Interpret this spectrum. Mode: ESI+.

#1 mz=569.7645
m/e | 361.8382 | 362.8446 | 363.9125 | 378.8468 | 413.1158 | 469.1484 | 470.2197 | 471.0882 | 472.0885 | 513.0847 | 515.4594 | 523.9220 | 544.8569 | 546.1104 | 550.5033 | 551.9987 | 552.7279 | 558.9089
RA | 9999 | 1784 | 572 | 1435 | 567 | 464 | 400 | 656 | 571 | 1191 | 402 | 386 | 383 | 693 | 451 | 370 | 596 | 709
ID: Reads as inorganic or metal-containing ion. (p = 0.65). tR 18.6 min.

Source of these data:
Source: Fungi
Mass spectrometer: amaZon X
Preparation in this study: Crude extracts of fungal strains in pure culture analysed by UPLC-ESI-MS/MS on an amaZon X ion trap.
Material: crude extract of pure fungal culture
Setting: root endosphere isolate
Method: UPLC-ESI-MS/MS, amaZon X
Study: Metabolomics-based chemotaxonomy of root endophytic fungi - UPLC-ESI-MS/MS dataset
